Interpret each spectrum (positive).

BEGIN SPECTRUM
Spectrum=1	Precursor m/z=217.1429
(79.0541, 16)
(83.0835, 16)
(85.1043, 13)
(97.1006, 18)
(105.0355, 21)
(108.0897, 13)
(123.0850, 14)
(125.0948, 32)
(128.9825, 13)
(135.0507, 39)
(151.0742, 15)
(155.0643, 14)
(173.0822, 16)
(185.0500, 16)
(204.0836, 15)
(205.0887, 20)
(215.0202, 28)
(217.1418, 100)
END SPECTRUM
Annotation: Best ion formula, uncertain: C11H21O4+. This scan alone may not settle the call. Some main peaks are unassigned, so the spectrum may be mixed. It comes off at 2.5 min.

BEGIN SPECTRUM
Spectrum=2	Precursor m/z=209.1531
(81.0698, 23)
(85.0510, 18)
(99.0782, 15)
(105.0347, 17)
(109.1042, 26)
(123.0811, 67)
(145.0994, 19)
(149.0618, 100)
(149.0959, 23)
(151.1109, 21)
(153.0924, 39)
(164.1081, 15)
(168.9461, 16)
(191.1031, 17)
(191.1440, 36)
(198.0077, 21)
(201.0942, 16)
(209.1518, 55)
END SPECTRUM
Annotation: C13H21O2+; most likely C13H20O2 as [M+H]+. No structure assigned. It comes off at 2.5 min.

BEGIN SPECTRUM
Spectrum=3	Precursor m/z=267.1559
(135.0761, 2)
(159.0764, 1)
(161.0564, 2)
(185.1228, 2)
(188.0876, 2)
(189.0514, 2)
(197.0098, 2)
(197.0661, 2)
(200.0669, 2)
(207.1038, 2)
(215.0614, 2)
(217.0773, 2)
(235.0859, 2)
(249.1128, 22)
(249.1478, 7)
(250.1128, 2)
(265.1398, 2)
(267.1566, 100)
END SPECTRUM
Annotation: Best ion formula, uncertain: C13H24NaO4+. This scan alone may not settle the call. It comes off at 2.6 min.

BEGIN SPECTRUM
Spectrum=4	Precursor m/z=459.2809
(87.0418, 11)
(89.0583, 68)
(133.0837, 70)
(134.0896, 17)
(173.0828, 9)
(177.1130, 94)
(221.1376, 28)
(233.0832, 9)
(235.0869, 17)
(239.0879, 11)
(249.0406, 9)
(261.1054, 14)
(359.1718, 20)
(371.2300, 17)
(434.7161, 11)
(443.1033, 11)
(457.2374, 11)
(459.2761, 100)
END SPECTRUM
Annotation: No confident formula. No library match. It comes off at 2.6 min.

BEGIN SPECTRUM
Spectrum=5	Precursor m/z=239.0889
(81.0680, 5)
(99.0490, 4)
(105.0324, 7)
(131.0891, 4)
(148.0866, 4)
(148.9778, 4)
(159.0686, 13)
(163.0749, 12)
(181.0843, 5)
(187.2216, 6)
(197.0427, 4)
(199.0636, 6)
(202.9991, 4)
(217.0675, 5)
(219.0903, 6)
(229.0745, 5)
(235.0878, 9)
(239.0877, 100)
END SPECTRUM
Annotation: Best ion formula, uncertain: C10H16NaO5+. Another ion of the same compound would help confirm this. It comes off at 2.6 min.

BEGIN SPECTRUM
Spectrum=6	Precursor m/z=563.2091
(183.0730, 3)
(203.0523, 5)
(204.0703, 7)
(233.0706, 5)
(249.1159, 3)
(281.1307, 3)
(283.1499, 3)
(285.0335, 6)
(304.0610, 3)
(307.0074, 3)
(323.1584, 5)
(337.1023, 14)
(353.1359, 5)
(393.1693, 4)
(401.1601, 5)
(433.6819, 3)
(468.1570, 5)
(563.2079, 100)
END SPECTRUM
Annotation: Best ion formula, uncertain: C26H36NaO12+. This scan alone may not settle the call. It comes off at 2.6 min.
Annotated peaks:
- 203.0523 C6H12NaO6+
- 283.1499 C13H24NaO5+
- 337.1023 C18H18NaO5+
- 353.1359 C19H22NaO5+
- 393.1693 C24H25O5+
- 401.1601 C22H25O7+
- 468.1570 C20H29NaO11+•
- 563.2079 C26H36NaO12+ precursor

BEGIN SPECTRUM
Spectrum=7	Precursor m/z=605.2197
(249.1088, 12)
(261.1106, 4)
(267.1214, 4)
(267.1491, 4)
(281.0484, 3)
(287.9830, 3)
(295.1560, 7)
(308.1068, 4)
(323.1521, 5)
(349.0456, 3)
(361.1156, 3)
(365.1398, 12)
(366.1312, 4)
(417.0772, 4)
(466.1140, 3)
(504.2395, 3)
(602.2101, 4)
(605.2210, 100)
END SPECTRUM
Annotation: The ion is C28H38NaO13+. This scan alone may not settle the call. It comes off at 2.6 min.

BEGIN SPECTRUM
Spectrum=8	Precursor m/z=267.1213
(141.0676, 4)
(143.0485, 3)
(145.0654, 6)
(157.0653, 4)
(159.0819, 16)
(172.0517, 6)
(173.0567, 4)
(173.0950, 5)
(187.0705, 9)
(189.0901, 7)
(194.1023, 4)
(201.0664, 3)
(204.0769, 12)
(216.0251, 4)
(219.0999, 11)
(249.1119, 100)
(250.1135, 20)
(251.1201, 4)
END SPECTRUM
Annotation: C14H19O5+; most likely C14H18O5 as [M+H]+. No structure assigned. This scan alone may not settle the call. It comes off at 2.6 min.
Annotated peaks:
- 145.0654 C10H9O+
- 157.0653 C11H9O+
- 173.0950 C12H13O+ loss of C2H6O4
- 189.0901 C12H13O2+ loss of C2H6O3
- 204.0769 C12H12O3+•
- 249.1119 C14H17O4+ loss of H2O

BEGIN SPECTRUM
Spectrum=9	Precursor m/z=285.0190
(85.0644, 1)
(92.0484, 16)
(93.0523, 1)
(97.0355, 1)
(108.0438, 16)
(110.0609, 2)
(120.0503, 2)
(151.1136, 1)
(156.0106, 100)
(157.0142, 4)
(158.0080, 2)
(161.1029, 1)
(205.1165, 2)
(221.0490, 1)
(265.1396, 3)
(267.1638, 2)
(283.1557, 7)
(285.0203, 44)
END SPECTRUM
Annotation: Likely Sulfachloropyridazine, Nc1ccc(S(=O)(=O)Nc2ccc(Cl)nn2)cc1 (C10H9ClN4O2S, [M+H]+). It comes off at 2.6 min.
Possible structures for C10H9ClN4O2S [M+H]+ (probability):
- 89% Sulfachloropyridazine, Nc1ccc(S(=O)(=O)Nc2ccc(Cl)nn2)cc1
- 4% Sulfaclozine, Nc1ccc(S(=O)(=O)Nc2cncc(Cl)n2)cc1
- 7% none of these
Annotated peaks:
- 92.0484 C6H6N+ (*c1ccc(N)cc1)
- 108.0438 C6H6NO+
- 156.0106 C6H6NO2S+ (*S(=O)(=O)c1ccc(N)cc1)
- 285.0203 C10H10ClN4O2S+ precursor

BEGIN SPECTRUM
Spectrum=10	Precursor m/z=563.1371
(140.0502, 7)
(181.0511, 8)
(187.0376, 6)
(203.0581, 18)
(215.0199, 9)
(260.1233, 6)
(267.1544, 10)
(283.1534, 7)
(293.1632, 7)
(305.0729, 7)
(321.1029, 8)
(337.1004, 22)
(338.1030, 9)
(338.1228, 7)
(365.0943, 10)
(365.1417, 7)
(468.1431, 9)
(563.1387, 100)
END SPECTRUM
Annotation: Best ion formula, uncertain: C24H28NaO14+. This scan alone may not settle the call. It comes off at 2.6 min.

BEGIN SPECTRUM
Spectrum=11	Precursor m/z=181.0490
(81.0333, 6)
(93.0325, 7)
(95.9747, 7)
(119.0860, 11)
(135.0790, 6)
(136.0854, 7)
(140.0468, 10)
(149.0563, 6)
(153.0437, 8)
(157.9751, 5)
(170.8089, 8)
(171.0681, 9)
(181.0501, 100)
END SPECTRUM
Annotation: Best ion formula, uncertain: C9H9O4+. This scan alone may not settle the call. It comes off at 2.6 min.

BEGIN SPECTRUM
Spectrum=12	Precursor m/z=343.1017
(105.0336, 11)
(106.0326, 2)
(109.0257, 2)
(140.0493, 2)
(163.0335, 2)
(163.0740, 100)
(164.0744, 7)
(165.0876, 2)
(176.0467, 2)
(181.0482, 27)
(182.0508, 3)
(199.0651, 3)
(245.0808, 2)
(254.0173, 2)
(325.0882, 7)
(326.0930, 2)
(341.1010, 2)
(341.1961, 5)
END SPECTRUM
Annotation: The ion is C15H19O9+. This scan alone may not settle the call. It comes off at 2.6 min.

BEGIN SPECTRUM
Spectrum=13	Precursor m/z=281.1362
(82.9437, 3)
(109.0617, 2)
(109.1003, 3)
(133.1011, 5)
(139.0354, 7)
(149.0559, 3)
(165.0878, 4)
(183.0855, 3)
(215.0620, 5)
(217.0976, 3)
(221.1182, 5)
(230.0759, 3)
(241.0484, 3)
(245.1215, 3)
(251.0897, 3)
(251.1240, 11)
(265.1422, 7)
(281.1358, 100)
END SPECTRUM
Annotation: By mass alone: 109.1003 C8H13+. No confident formula. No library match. It comes off at 2.6 min.

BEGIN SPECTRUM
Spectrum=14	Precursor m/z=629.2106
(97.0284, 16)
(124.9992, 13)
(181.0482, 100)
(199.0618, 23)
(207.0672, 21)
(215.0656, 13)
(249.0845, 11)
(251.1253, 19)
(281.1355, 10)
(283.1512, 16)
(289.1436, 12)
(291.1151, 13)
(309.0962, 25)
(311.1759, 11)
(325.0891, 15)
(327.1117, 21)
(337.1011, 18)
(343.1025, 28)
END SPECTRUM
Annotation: Best ion formula, uncertain: C28H37O16+. This scan alone may not settle the call. It comes off at 2.6 min.

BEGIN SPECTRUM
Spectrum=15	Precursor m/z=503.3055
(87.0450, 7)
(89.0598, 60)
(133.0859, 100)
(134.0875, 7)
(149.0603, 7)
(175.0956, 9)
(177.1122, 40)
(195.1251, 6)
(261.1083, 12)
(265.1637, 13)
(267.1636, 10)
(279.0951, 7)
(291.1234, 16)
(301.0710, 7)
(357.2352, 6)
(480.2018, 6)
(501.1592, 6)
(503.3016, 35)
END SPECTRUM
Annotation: Likely undecaethylene glycol, OCCOCCOCCOCCOCCOCCOCCOCCOCCOCCOCCO (C22H46O12, [M+H]+). Class: Organooxygen compounds. It comes off at 2.6 min.
Possible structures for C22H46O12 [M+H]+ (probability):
- 83% undecaethylene glycol, OCCOCCOCCOCCOCCOCCOCCOCCOCCOCCOCCO
- 17% none of these
Annotated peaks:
- 89.0598 C4H9O2+ (*CCOCCO)
- 133.0859 C6H13O3+ (*CCOCCOCCO)
- 149.0603 C9H9O2+
- 175.0956 C8H15O4+
- 177.1122 C8H17O4+ (*CCOCCOCCOCCO)
- 265.1637 C12H25O6+ (*CCOCCOCCOCCOCCOCCO)
- 503.3016 C22H47O12+ precursor

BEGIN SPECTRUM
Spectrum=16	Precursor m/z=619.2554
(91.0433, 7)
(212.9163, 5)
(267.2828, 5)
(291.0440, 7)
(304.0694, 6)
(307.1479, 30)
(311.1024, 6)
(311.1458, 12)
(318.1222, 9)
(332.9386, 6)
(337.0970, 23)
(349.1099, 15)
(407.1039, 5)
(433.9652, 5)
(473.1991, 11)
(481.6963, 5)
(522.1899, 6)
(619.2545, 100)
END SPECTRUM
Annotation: C26H44NaO15+; most likely C26H44O15 as [M+Na]+. No structure assigned. Another ion of the same compound would help confirm this. It comes off at 2.7 min.
Annotated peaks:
- 307.1479 C24H19+
- 311.1458 C14H24NaO6+
- 349.1099 C12H22NaO10+
- 407.1039 C12H23O15+
- 473.1991 C20H34NaO11+
- 619.2545 C26H44NaO15+ precursor

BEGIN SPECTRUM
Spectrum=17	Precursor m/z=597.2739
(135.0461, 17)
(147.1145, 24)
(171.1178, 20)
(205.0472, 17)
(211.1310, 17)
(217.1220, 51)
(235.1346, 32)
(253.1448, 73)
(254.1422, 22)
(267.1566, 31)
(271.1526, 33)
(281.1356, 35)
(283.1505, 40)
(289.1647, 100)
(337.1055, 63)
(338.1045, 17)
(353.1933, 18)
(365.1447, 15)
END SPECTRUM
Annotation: The ion is C26H45O15+. This scan alone may not settle the call. It comes off at 2.7 min.

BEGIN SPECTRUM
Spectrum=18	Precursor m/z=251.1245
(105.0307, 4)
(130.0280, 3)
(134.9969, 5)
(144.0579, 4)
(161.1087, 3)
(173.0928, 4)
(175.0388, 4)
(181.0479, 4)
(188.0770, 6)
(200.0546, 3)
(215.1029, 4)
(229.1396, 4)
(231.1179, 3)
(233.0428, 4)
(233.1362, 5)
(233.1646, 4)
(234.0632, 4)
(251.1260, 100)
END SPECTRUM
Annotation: Best ion formula, uncertain: C12H20NaO4+. This scan alone may not settle the call. It comes off at 2.7 min.

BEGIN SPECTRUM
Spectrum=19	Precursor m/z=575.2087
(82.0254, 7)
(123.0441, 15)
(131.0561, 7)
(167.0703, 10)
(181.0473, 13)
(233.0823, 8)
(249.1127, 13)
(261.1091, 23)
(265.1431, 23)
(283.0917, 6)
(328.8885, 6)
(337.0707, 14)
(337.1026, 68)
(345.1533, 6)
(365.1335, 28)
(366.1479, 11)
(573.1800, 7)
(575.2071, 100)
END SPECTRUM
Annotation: Best ion formula, uncertain: C27H36NaO12+. This scan alone may not settle the call. It comes off at 2.7 min.
Annotated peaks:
- 123.0441 C7H7O2+
- 167.0703 C9H11O3+
- 181.0473 C7H10NaO4+
- 249.1127 C14H17O4+
- 261.1091 C13H18NaO4+
- 265.1431 C15H21O4+
- 337.1026 C18H18NaO5+
- 365.1335 C20H22NaO5+
- 575.2071 C27H36NaO12+ precursor

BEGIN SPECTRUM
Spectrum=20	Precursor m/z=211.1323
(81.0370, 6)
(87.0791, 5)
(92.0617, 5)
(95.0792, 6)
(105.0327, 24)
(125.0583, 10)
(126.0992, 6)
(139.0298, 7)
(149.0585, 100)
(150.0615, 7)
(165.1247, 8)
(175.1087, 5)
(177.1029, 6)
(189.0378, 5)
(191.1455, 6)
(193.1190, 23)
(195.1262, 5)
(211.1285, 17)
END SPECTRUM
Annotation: Best ion formula, uncertain: C12H19O3+. It comes off at 2.7 min.
Annotated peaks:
- 105.0327 C7H5O+
- 149.0585 C9H9O2+ loss of C3H10O

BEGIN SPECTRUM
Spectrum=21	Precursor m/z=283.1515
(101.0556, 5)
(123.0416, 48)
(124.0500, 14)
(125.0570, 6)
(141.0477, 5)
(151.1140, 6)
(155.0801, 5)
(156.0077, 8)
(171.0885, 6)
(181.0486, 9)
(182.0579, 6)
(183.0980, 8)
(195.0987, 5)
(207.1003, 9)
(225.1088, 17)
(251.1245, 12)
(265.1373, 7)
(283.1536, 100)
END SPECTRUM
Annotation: Mass differences fit CH4O to 251.1245. By mass alone: 124.0500 C5H6N3O+. No confident formula. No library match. It comes off at 2.7 min.

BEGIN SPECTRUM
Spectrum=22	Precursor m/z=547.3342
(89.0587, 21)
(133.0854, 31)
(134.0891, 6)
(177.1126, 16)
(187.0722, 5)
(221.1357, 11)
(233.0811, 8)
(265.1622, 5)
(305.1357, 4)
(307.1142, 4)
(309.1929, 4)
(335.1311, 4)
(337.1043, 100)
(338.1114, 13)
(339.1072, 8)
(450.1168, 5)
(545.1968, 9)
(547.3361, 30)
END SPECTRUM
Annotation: The ion is C24H51O13+. This scan alone may not settle the call. Some main peaks are unassigned, so the spectrum may be mixed. It comes off at 2.7 min.

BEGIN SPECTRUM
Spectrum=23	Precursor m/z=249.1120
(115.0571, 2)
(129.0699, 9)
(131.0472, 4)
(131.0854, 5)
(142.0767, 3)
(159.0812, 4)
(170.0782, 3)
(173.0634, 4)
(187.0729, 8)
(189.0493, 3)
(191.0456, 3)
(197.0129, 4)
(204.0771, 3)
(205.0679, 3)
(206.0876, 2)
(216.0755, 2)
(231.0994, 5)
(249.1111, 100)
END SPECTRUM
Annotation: The ion is C14H17O4+. It comes off at 2.7 min.

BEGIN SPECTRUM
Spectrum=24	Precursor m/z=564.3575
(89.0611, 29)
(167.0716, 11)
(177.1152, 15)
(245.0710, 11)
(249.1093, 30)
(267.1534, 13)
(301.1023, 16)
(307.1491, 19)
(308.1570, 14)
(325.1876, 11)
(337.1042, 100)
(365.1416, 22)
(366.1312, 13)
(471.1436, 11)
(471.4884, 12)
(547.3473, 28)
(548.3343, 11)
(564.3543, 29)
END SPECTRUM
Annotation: The ion is C24H54NO13+. This scan alone may not settle the call. Some main peaks are unassigned, so the spectrum may be mixed. It comes off at 2.8 min.

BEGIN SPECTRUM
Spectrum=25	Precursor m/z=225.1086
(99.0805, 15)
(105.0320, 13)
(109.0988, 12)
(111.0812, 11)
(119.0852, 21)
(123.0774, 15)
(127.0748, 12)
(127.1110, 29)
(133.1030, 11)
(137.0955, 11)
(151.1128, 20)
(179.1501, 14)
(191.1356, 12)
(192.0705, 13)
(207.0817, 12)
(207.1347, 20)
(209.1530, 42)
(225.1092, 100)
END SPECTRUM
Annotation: By mass alone: 99.0805 C6H11O+. No confident formula. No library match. It comes off at 2.8 min.

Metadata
Source: Homo sapiens
Mass spectrometer: maXis
Sample metadata: material: feces
Study: Danone fermentation study
Accession: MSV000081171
